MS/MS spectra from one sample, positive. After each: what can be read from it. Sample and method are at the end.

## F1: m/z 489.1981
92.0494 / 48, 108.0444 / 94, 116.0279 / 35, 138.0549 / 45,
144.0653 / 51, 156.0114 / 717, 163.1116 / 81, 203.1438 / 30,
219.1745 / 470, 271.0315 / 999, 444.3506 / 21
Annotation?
C24H33N4O3S2+; most likely C24H32N4O3S2 as [M+H]+. No structure assigned. Estimated probability 0.80. Retention time: 11.2 min.
Fragment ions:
271.0315 C9H11N4O2S2+
219.1745 C15H23O+
163.1116 C11H15O+
156.0114 C6H6NO2S+
144.0653 C6H10NO3+
138.0549 C7H8NO2+
108.0444 C6H6NO+
92.0494 C6H6N+

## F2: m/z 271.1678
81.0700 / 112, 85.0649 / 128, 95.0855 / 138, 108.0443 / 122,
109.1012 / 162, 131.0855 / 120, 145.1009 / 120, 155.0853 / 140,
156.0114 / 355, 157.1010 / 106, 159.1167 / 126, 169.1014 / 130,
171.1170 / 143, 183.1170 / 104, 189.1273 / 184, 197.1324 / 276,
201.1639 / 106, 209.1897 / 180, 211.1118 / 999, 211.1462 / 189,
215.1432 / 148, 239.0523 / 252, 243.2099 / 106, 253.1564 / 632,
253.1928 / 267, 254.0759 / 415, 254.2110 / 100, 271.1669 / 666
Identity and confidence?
Neutral losses: H2O to 253.1564, C2H4O2 to 211.1462. Fragments with one fitting formula: 171.1170 C13H15+, 169.1014 C13H13+, 159.1167 C12H15+, 157.1010 C12H13+, 155.0853 C12H11+, 145.1009 C11H13+, 131.0855 C10H11+, 109.1012 C8H13+, 95.0855 C7H11+, 81.0700 C6H9+. Retention time: 10.8 min.

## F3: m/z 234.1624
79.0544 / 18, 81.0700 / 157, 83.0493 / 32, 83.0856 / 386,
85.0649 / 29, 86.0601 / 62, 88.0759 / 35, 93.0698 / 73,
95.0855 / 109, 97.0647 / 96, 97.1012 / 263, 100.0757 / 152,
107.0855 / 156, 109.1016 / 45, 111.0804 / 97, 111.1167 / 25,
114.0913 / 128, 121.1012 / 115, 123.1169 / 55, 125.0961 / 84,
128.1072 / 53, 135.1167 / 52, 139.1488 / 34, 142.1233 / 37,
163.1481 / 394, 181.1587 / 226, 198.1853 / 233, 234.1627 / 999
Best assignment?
Ion formula probably C12H25ClNO+. Estimated probability 0.79. Retention time: 11.0 min.
Fragment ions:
234.1627 C12H25ClNO+ (precursor)
198.1853 C12H24NO+ (HCl lost)
142.1233 C8H16NO+ (C4H9Cl lost)
139.1488 C10H19+ (C2H6ClNO lost)
128.1072 C7H14NO+
125.0961 C8H13O+
123.1169 C9H15+
121.1012 C9H13+
114.0913 C6H12NO+
111.1167 C8H15+
111.0804 C7H11O+
109.1016 C8H13+
107.0855 C8H11+
100.0757 C5H10NO+
97.1012 C7H13+
97.0647 C6H9O+
95.0855 C7H11+
93.0698 C7H9+
88.0759 C4H10NO+
86.0601 C4H8NO+
85.0649 C5H9O+
83.0856 C6H11+
83.0493 C5H7O+
81.0700 C6H9+
79.0544 C6H7+

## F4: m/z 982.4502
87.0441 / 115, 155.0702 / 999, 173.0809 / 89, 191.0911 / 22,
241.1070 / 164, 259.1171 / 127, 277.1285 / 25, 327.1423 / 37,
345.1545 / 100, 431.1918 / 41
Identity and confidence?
C44H72NO23+; most likely C44H68O23 as [M+NH4]+. No structure assigned. Estimated probability 0.87. Retention time: 10.7 min.
Fragment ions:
431.1918 C20H31O10+
345.1545 C16H25O8+
259.1171 C12H19O6+
241.1070 C12H17O5+
173.0809 C8H13O4+
155.0702 C8H11O3+
87.0441 C4H7O2+
Ranked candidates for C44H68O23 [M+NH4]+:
CC(O)CC(=O)OC(C)CC(=O)OC(C)CC(=O)OC(C)CC(=O)OC(C)CC(=O)OC(C)CC(=O)OC(C)CC(=O)OC(C)CC(=O)OC(C)CC(=O)OC(C)CC(=O)OC(C)CC(=O)O (in silico), p=0.20
other, p=0.80

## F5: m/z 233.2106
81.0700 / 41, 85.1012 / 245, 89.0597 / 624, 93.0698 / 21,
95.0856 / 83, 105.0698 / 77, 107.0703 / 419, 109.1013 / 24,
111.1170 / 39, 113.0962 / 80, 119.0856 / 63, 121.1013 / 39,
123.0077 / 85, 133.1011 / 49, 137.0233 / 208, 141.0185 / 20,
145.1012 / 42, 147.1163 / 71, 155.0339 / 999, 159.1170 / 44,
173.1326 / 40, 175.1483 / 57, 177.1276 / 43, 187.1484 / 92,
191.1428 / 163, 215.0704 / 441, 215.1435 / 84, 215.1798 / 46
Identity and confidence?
The ion is C13H29O3+. A better scan would help confirm this. Much of the strong signal is not assigned to this ion. Retention time: 11.2 min.

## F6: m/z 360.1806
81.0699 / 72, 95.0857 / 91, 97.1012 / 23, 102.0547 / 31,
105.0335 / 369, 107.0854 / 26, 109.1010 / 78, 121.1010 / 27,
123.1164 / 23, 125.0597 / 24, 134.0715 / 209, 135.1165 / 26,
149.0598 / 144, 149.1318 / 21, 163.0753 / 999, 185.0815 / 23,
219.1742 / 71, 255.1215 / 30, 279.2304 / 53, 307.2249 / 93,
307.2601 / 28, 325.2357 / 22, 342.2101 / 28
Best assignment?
Tentatively Di(propylene glycol) dibenzoate, CC(COCC(C)OC(=O)c1ccccc1)OC(=O)c1ccccc1 or a related isomer (C20H22O5, [M+NH4]+). Estimated probability 0.62. Retention time: 11.0 min.
Fragment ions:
219.1742 C15H23O+
163.0753 C10H11O2+
149.0598 C9H9O2+
109.1010 C8H13+
105.0335 C7H5O+
95.0857 C7H11+
81.0699 C6H9+
Ranked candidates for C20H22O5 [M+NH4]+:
Di(propylene glycol) dibenzoate, CC(COCC(C)OC(=O)c1ccccc1)OC(=O)c1ccccc1, p=0.22
2-(2-benzoyloxypropoxy)propyl benzoate, CC(COC(=O)c1ccccc1)OCC(C)OC(=O)c1ccccc1, p=0.16
2-(1-benzoyloxypropan-2-yloxy)propyl benzoate, CC(COC(=O)c1ccccc1)OC(C)COC(=O)c1ccccc1, p=0.10
3-(3-benzoyloxypropoxy)propyl benzoate, O=C(OCCCOCCCOC(=O)c1ccccc1)c1ccccc1, p=0.08
other, p=0.44

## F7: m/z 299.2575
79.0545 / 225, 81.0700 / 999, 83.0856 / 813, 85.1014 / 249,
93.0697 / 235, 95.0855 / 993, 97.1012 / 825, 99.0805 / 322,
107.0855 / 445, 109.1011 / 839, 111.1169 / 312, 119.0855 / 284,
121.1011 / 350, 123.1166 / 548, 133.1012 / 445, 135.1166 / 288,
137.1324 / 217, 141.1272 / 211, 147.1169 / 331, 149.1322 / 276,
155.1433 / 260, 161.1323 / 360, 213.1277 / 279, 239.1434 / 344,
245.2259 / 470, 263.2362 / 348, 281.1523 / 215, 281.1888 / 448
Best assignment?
C18H35O3+; most likely C18H34O3 as [M+H]+. No structure assigned. Estimated probability 0.78. Retention time: 11.1 min.
Fragment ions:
263.2362 C18H31O+ (2 H2O lost)
245.2259 C18H29+ (3 H2O lost)
161.1323 C12H17+
155.1433 C10H19O+
149.1322 C11H17+
147.1169 C11H15+
141.1272 C9H17O+
137.1324 C10H17+
135.1166 C10H15+
133.1012 C10H13+
123.1166 C9H15+
121.1011 C9H13+
119.0855 C9H11+
111.1169 C8H15+
109.1011 C8H13+
107.0855 C8H11+
99.0805 C6H11O+
97.1012 C7H13+
95.0855 C7H11+
93.0697 C7H9+
85.1014 C6H13+
83.0856 C6H11+
81.0700 C6H9+
79.0545 C6H7+
Ranked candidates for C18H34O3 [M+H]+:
FA 18:1+1O, CCCCCCCCC1OC1CCCCCCCC(=O)O, p=0.23
10-Oxooctadecanoic acid, CCCCCCCCC(=O)CCCCCCCCC(=O)O, p=0.05
12-Oxooctadecanoic acid, CCCCCCC(=O)CCCCCCCCCCC(=O)O, p=0.04
other, p=0.68

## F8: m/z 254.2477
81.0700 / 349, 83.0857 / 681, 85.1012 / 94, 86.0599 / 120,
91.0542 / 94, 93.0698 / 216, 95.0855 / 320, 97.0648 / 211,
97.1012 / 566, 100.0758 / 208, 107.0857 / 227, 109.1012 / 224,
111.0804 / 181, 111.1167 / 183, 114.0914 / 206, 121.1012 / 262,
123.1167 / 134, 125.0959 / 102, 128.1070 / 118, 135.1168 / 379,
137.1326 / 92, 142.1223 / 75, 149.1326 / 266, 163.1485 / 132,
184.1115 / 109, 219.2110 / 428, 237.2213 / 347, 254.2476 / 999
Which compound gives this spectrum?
C16H32NO+; most likely C16H31NO as [M+H]+. No structure assigned. Estimated probability 0.73. Retention time: 10.8 min.
Fragment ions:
254.2476 C16H32NO+ (precursor)
237.2213 C16H29O+ (NH3 lost)
219.2110 C16H27+ (H2O + NH3 lost)
142.1223 C8H16NO+
137.1326 C10H17+
135.1168 C10H15+
128.1070 C7H14NO+
125.0959 C8H13O+
123.1167 C9H15+
121.1012 C9H13+
114.0914 C6H12NO+
111.1167 C8H15+
111.0804 C7H11O+
109.1012 C8H13+
107.0857 C8H11+
100.0758 C5H10NO+
97.1012 C7H13+
97.0648 C6H9O+
95.0855 C7H11+
93.0698 C7H9+
91.0542 C7H7+
86.0599 C4H8NO+
85.1012 C6H13+
83.0857 C6H11+
81.0700 C6H9+

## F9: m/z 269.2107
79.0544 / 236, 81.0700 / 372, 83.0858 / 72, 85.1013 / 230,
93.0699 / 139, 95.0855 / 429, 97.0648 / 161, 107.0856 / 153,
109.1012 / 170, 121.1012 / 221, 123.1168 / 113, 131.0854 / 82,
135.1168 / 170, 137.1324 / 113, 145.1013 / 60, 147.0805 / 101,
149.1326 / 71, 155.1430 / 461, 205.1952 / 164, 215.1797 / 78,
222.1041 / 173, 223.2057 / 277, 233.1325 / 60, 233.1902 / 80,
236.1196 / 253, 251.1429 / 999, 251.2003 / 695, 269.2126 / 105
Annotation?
Ion formula probably C16H29O3+. Estimated probability 0.69. Retention time: 10.9 min.
Fragment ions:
269.2126 C16H29O3+ (precursor)
251.2003 C16H27O2+ (H2O lost)
233.1902 C16H25O+ (2 H2O lost)
223.2057 C15H27O+ (CH2O2 lost)
215.1797 C16H23+ (3 H2O lost)
205.1952 C15H25+ (CH2O2 + H2O lost)
155.1430 C10H19O+
149.1326 C11H17+
147.0805 C10H11O+
145.1013 C11H13+
137.1324 C10H17+
135.1168 C10H15+
131.0854 C10H11+
123.1168 C9H15+
121.1012 C9H13+
109.1012 C8H13+
107.0856 C8H11+
97.0648 C6H9O+
95.0855 C7H11+
93.0699 C7H9+
85.1013 C6H13+
83.0858 C6H11+
81.0700 C6H9+
79.0544 C6H7+

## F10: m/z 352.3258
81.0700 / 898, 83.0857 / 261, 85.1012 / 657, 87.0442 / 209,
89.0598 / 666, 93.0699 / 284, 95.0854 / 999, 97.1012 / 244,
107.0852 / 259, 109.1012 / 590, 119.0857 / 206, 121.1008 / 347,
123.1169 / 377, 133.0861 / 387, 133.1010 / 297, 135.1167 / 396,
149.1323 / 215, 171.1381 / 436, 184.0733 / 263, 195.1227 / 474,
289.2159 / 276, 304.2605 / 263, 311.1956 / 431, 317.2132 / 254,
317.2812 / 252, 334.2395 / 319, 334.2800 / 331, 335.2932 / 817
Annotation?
Fragments with one fitting formula: 149.1323 C11H17+, 135.1167 C10H15+, 133.1010 C10H13+, 133.0861 C6H13O3+, 123.1169 C9H15+, 121.1008 C9H13+, 119.0857 C9H11+, 109.1012 C8H13+, 107.0852 C8H11+, 97.1012 C7H13+, 95.0854 C7H11+, 93.0699 C7H9+, 89.0598 C4H9O2+, 87.0442 C4H7O2+, 85.1012 C6H13+, 83.0857 C6H11+, 81.0700 C6H9+. Often a marker: 133.0861 (polyethylene glycol unit), 89.0598 (polyethylene glycol unit); isomers are possible. Retention time: 11.2 min.

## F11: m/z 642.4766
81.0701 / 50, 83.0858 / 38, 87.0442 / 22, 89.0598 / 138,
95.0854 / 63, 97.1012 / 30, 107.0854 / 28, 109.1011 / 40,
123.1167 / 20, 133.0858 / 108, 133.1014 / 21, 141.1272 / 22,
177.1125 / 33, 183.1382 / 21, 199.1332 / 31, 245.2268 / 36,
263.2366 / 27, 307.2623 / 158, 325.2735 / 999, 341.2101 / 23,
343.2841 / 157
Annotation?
Fragments with one fitting formula: 95.0854 C7H11+, 89.0598 C4H9O2+. Retention time: 11.0 min.

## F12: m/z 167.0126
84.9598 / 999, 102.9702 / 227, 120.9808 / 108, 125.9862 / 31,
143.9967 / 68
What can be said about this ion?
Reads as inorganic or metal-containing ion. Estimated probability 0.80. Retention time: 10.7 min.

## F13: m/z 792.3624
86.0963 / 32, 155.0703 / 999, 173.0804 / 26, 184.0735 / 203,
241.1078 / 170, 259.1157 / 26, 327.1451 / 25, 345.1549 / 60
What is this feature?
C36H58NO18+; most likely C36H54O18 as [M+NH4]+. No structure assigned. Estimated probability 0.75. Retention time: 11.1 min.
Fragment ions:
345.1549 C16H25O8+
241.1078 C12H17O5+
184.0735 C9H12O4+•
155.0703 C8H11O3+
Ranked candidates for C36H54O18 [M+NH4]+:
CC1CC(=O)OC(C)CC(=O)OC(C)CC(=O)OC(C)CC(=O)OC(C)CC(=O)OC(C)CC(=O)OC(C)CC(=O)OC(C)CC(=O)OC(C)CC(=O)O1 (in silico), p=0.19
other, p=0.81

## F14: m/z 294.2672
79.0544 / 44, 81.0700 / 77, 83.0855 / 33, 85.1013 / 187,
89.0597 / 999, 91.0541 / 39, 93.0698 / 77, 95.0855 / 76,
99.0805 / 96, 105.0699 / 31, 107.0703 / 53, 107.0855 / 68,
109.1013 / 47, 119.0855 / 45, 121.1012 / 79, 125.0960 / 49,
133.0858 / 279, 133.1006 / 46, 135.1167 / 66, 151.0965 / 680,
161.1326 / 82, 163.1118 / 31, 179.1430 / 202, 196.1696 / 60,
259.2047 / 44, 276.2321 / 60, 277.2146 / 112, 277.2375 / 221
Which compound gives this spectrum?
Fragments with one fitting formula: 93.0698 C7H9+, 89.0597 C4H9O2+, 85.1013 C6H13+, 81.0700 C6H9+. Often a marker: 89.0597 (polyethylene glycol unit); isomers are possible. Retention time: 11.2 min.

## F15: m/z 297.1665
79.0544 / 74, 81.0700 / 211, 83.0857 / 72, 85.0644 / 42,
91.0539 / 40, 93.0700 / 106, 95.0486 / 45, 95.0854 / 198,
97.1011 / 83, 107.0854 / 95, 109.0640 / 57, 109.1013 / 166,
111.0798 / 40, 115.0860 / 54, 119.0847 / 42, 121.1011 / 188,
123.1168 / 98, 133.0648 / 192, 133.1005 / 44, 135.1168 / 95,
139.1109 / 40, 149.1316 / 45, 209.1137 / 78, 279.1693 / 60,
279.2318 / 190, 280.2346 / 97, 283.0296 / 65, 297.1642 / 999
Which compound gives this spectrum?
Fragments with one fitting formula: 135.1168 C10H15+, 133.1005 C10H13+, 123.1168 C9H15+, 121.1011 C9H13+, 119.0847 C9H11+, 115.0860 C5H11N2O+, 109.1013 C8H13+, 107.0854 C8H11+, 97.1011 C7H13+, 95.0854 C7H11+, 93.0700 C7H9+, 91.0539 C7H7+, 83.0857 C6H11+, 81.0700 C6H9+, 79.0544 C6H7+. Often a marker: 91.0539 (benzyl or tropylium); isomers are possible. Retention time: 11.2 min.

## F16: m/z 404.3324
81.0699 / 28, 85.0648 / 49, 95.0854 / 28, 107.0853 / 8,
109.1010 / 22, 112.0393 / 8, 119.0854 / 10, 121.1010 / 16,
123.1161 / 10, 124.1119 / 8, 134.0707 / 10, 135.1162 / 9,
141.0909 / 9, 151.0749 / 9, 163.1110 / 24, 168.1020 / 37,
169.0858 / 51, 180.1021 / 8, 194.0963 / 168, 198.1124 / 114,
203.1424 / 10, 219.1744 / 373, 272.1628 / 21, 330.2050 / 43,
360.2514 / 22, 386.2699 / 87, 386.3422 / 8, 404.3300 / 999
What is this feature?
Fragments with one fitting formula: 109.1010 C8H13+, 95.0854 C7H11+, 81.0699 C6H9+. Retention time: 10.8 min.

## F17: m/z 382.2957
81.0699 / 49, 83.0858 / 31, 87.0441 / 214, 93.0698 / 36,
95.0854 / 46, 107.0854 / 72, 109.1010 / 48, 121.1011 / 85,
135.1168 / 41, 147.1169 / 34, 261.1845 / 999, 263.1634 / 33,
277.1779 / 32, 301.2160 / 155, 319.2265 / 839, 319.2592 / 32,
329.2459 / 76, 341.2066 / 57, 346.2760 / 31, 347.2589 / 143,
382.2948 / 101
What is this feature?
C22H40NO4+; most likely C22H36O4 as [M+NH4]+. No structure assigned. Estimated probability 0.89. Retention time: 10.9 min.
Fragment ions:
382.2948 C22H40NO4+ (precursor)
347.2589 C22H35O3+ (H2O + NH3 lost)
329.2459 C22H33O2+ (2 H2O + NH3 lost)
319.2265 C20H31O3+ (C2H9NO lost)
301.2160 C20H29O2+ (C2H11NO2 lost)
135.1168 C10H15+
121.1011 C9H13+
109.1010 C8H13+
107.0854 C8H11+
95.0854 C7H11+
87.0441 C4H7O2+
81.0699 C6H9+

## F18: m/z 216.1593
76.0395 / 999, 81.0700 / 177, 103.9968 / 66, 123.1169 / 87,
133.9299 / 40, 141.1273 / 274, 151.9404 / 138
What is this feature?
Tentatively N-Nonanoylglycine, CCCCCCCCC(=O)NCC(=O)O or a related isomer (C11H21NO3, [M+H]+). Estimated probability 0.69. Retention time: 10.7 min.
Fragment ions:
141.1273 C9H17O+ (C2H5NO2 lost)
123.1169 C9H15+ (C2H7NO3 lost)
81.0700 C6H9+
76.0395 C2H6NO2+
Ranked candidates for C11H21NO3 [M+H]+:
N-Nonanoylglycine, CCCCCCCCC(=O)NCC(=O)O, p=0.38
other, p=0.62

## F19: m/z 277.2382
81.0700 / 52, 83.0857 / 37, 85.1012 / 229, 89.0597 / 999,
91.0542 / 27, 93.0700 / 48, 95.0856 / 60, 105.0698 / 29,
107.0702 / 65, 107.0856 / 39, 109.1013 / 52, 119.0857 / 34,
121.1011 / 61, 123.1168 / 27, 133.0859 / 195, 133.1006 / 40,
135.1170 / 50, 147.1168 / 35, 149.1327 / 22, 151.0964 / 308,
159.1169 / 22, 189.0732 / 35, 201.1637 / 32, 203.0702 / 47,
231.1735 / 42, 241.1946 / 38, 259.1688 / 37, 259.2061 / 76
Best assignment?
[M+H]+ of C15H32O4; best candidate, uncertain: 2-[2-(2-nonoxyethoxy)ethoxy]ethanol, CCCCCCCCCOCCOCCOCCO. Estimated probability 0.64. Retention time: 11.2 min.
Fragment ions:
151.0964 C6H15O4+
135.1170 C10H15+
133.1006 C10H13+
121.1011 C9H13+
109.1013 C8H13+
107.0702 C4H11O3+
95.0856 C7H11+
93.0700 C7H9+
85.1012 C6H13+
81.0700 C6H9+
Ranked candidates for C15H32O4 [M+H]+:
2-[2-(2-nonoxyethoxy)ethoxy]ethanol, CCCCCCCCCOCCOCCOCCO, p=0.64
other, p=0.36
